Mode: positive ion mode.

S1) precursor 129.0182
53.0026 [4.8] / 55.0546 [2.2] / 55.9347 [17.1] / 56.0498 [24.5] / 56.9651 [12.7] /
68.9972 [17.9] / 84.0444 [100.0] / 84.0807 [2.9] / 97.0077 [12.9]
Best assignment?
Neutral losses: C2H4O2 to 68.9972. Tentative composition C5H5O4+. Another ion of the same compound would help confirm this. Much of the strong signal is not assigned to this ion. tR 1.6 min.

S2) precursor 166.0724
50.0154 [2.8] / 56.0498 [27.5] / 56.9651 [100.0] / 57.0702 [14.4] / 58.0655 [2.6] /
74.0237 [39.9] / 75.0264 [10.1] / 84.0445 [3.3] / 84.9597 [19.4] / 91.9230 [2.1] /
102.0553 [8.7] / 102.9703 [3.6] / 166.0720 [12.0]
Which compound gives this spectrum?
Tentative composition C6H8N5O+. The call may need more than this one scan. Much of the strong signal is not assigned to this ion. tR 1.7 min.

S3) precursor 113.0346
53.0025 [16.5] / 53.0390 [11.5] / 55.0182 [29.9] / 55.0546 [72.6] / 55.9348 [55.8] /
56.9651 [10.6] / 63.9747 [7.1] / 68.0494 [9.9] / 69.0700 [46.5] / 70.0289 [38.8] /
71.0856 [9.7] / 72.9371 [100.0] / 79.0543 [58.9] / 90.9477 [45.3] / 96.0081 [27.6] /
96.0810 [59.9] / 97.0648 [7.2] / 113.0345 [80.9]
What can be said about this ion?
Neutral losses: NH3 to 96.0081, HNCO to 70.0289. Fragment formulas: 96.0081 C4H2NO2+, 70.0289 C3H4NO+, 55.0182 C3H3O+, 53.0025 C3HO+. The ion is C4H5N2O2+. Much of the strong signal is not assigned to this ion. tR 1.7 min.

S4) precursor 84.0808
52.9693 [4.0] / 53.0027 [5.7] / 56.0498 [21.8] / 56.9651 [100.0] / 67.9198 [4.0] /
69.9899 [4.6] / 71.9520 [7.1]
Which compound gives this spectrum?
Neutral losses: C2H4 to 56.0498. The ion is C5H10N+. A better scan would help confirm this. Much of the strong signal is not assigned to this ion. tR 1.7 min.

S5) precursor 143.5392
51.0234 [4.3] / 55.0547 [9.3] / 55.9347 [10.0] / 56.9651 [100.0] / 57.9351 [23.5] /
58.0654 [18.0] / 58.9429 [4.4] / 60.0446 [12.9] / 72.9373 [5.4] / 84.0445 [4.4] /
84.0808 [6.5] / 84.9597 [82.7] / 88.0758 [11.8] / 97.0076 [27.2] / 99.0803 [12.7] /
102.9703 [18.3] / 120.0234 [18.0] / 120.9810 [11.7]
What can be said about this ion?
Formula: undetermined. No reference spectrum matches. tR 1.7 min.

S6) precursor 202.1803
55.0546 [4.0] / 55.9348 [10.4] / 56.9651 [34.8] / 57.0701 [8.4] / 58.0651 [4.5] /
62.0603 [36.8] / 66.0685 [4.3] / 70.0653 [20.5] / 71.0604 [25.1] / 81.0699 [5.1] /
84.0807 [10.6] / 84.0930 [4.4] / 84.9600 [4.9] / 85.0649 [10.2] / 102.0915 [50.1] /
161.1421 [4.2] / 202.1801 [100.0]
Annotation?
Fragment formulas: 102.0915 C5H12NO+, 70.0653 C4H8N+, 62.0603 C2H8NO+. C11H24NO2+; most likely C11H23NO2 as [M+H]+. No structure assigned. tR 1.7 min.
Candidates for C11H23NO2 [M+H]+, with the chance of each: 4-Hydroxy-1-(2-hydroxyethyl)-2,2,6,6-tetramethylpiperidine, CC1(C)CC(O)CC(C)(C)N1CCO, p=0.28; 1-(2-hydroxyethyl)-2,2,5,5-tetramethylpiperidin-4-ol, CC1(C)CN(CCO)C(C)(C)CC1O, p=0.09; 1-hydroxy-2,2,6-trimethyl-6-propylpiperidin-4-ol, CCCC1(C)CC(O)CC(C)(C)N1O, p=0.08; 1-(1-hydroxyethyl)-2,2,6,6-tetramethylpiperidin-4-ol, CC(O)N1C(C)(C)CC(O)CC1(C)C, p=0.07; 2,2-diethyl-1-hydroxy-6,6-dimethylpiperidin-4-ol, CCC1(CC)CC(O)CC(C)(C)N1O, p=0.04; other, p=0.44

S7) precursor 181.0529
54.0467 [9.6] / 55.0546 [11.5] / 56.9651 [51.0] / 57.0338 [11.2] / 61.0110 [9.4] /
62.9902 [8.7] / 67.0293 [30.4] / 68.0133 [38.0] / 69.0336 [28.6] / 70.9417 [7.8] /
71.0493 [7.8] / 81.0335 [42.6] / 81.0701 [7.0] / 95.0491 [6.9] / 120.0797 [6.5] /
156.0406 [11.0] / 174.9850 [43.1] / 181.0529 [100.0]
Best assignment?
Low-mass fragments fit 71.0493 C4H7O+, 67.0293 C3H3N2+, 57.0338 C3H5O+, 55.0546 C4H7+. Formula: undetermined. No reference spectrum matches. tR 1.7 min.

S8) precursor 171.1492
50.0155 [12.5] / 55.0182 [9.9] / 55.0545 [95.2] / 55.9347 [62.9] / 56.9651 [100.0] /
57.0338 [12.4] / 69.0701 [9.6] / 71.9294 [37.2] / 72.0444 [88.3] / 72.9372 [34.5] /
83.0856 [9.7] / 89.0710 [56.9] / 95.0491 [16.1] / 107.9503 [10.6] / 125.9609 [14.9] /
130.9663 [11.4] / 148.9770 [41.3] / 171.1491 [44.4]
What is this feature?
C9H19N2O+; most likely C9H18N2O as [M+H]+. No structure assigned. tR 1.7 min.

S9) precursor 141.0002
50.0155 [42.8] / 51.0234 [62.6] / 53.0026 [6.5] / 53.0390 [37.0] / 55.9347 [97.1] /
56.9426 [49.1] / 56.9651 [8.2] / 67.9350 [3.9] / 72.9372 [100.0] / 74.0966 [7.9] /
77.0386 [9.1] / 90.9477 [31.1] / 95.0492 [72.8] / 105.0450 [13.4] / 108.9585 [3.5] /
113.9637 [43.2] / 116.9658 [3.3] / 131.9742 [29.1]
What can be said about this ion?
Fragment formulas: 53.0390 C4H5+, 51.0234 C4H3+. The ion is C6H5O2S+. Much of the strong signal is not assigned to this ion. tR 1.7 min.

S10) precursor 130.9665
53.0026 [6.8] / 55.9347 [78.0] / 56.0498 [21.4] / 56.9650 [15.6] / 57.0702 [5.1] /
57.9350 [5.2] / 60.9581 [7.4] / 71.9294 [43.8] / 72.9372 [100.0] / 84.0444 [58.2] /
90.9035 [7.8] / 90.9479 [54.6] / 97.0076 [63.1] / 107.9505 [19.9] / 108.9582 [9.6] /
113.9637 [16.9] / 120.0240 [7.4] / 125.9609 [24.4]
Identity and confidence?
Reads as inorganic or metal-containing ion. tR 1.7 min.

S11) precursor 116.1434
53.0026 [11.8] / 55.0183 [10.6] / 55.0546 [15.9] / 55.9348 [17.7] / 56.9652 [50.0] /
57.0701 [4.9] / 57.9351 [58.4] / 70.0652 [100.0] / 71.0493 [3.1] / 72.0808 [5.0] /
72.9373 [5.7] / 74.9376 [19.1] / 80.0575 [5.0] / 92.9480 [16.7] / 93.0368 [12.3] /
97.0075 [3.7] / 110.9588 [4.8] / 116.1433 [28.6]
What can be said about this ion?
Tentative composition C7H18N+. A better scan would help confirm this. Much of the strong signal is not assigned to this ion. tR 1.8 min.

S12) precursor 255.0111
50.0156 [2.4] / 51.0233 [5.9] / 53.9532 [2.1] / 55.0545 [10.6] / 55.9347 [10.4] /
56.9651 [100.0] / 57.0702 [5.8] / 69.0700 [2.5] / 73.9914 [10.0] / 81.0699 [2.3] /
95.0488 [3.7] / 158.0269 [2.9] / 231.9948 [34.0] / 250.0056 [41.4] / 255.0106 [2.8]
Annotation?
Low-mass fragments fit 51.0233 C4H3+. Formula: undetermined. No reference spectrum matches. tR 1.8 min.

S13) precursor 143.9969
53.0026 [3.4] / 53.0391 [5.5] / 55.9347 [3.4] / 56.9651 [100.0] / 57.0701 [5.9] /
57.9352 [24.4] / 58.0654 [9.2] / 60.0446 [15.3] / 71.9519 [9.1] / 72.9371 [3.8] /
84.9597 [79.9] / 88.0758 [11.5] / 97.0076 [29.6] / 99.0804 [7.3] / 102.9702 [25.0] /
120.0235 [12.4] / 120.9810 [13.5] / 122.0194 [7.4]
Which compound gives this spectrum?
Formula: undetermined. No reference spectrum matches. tR 1.8 min.

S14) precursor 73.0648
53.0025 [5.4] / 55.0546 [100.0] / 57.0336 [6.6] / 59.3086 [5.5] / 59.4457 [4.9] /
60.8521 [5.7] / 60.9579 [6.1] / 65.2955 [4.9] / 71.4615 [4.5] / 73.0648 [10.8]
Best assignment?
Neutral losses: H2O to 55.0546. Fragments: 57.0336 C3H5O+, 55.0546 C4H7+. C4H9O+; most likely C4H8O as [M+H]+. No structure assigned. tR 1.8 min.
Candidates for C4H8O [M+H]+, with the chance of each: Tetrahydrofuran, C1CCOC1, p=0.34; Butanone, CCC(C)=O, p=0.08; 2-methylpropanal, CC(C)C=O, p=0.06; Cyclobutanol, OC1CCC1, p=0.03; other, p=0.49

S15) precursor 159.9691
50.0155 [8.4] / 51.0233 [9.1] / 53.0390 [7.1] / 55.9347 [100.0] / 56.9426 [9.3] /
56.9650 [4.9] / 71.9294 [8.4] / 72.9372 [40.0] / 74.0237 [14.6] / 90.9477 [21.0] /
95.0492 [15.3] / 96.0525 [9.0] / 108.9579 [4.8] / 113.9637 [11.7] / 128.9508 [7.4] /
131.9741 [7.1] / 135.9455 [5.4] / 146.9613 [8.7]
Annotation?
Likely iron adduct ion: FeC3H6NO3+. tR 1.8 min.

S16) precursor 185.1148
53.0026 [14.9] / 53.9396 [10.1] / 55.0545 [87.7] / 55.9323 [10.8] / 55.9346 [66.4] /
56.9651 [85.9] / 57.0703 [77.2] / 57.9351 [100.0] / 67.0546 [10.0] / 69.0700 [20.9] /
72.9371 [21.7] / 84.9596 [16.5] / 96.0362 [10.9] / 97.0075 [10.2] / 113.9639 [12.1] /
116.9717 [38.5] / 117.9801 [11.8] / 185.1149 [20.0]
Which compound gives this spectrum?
Tentative composition C8H18NaO3+. A better scan would help confirm this. tR 1.8 min.

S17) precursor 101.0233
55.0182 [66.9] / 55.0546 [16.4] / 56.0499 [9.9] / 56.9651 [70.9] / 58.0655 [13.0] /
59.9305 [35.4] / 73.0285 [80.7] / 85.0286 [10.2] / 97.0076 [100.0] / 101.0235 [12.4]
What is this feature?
Neutral losses: CO to 73.0285, CH2O2 to 55.0182. Main product ions: 73.0285 C3H5O2+, 55.0182 C3H3O+. The ion is C4H5O3+. Much of the strong signal is not assigned to this ion. tR 1.8 min.

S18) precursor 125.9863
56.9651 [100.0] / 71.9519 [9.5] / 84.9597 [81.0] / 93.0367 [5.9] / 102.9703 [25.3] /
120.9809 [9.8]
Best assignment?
Reads as inorganic or metal-containing ion. tR 1.8 min.

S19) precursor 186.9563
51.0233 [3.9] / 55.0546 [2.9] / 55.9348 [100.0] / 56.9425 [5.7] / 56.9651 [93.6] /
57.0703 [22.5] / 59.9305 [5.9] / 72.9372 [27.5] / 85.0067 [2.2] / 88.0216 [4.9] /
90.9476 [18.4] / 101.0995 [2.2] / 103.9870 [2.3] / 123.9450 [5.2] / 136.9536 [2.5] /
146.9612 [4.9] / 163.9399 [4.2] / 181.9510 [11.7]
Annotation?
Reads as inorganic or metal-containing ion. tR 1.8 min.

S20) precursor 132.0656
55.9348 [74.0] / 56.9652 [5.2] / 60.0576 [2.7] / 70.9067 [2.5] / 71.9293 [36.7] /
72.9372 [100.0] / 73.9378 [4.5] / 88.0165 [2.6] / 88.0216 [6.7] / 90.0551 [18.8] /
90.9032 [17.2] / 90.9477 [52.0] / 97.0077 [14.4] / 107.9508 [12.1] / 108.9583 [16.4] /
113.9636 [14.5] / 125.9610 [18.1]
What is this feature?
Neutral losses: C2H2O to 90.0551. C5H10NO3+; most likely C5H9NO3 as [M+H]+. No structure assigned. Much of the strong signal is not assigned to this ion. tR 1.8 min.

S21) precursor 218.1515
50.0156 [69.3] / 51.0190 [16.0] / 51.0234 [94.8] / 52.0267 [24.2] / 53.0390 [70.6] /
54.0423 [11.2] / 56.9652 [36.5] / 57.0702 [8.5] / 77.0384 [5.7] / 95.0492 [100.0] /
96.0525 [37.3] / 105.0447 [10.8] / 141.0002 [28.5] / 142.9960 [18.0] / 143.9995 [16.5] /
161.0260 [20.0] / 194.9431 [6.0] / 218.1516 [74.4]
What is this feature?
Tentative composition C12H21NNaO+. Another ion of the same compound would help confirm this. tR 1.8 min.

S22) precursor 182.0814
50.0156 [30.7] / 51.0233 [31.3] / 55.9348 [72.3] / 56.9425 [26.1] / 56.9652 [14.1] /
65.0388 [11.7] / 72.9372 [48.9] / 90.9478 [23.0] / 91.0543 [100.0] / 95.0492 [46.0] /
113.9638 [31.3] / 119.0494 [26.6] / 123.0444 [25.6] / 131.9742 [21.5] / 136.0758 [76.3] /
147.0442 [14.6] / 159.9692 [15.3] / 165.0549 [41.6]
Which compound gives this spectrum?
Neutral losses: NH3 to 165.0549, H2O + NH3 to 147.0442, CH2O2 to 136.0758. Fragment formulas: 165.0549 C9H9O3+, 136.0758 C8H10NO+, 119.0494 C8H7O+, 95.0492 C6H7O+, 91.0543 C7H7+, 51.0233 C4H3+. [M+H]+ of C9H11NO3; a weak lead is Tyrosine, NC(Cc1ccc(O)cc1)C(=O)O or something close to it. Class: Carboxylic acids and derivatives. tR 1.8 min.
Candidates for C9H11NO3 [M+H]+, with the chance of each: Tyrosine, NC(Cc1ccc(O)cc1)C(=O)O, p=0.07; o-Tyrosine, NC(Cc1ccccc1O)C(=O)O, p=0.04; other, p=0.89

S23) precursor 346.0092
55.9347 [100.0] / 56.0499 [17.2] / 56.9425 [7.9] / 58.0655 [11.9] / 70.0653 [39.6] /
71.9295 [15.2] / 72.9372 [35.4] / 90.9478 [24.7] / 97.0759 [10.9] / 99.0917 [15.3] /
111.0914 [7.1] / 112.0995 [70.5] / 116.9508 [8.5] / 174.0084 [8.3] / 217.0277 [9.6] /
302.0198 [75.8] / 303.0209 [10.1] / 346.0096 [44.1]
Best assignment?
Likely iron adduct ion: FeC10H14N2O8+. tR 1.8 min.

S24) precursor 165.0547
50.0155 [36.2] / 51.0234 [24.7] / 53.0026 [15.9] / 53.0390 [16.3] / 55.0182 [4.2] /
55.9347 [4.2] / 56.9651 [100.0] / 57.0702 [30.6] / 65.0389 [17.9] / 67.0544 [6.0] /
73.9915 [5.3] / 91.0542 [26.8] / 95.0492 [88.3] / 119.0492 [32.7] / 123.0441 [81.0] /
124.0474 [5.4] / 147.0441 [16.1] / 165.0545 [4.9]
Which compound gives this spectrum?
Neutral losses: H2O to 147.0441, C2H2O to 123.0441, CH2O2 to 119.0492, C2H2O3 to 91.0542. Peaks explained: 123.0441 C7H7O2+, 119.0492 C8H7O+, 95.0492 C6H7O+, 91.0542 C7H7+, 65.0389 C5H5+, 51.0234 C4H3+. The ion is C9H9O3+. tR 1.8 min.

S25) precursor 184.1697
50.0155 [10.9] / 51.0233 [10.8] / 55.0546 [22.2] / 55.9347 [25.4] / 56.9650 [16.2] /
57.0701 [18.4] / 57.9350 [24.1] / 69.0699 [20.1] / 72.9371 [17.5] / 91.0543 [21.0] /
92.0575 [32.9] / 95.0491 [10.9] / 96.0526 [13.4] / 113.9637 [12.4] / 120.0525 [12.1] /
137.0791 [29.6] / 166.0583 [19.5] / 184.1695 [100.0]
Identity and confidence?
Main product ions: 95.0491 C6H7O+, 91.0543 C7H7+, 69.0699 C5H9+, 57.0701 C4H9+, 55.0546 C4H7+, 51.0233 C4H3+. Tentative composition C11H22NO+. tR 1.8 min.

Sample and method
Species: Homo sapiens
Mass spectrometer: Q Exactive
Clinical group: first episode psychosis
Material: plasma
Project: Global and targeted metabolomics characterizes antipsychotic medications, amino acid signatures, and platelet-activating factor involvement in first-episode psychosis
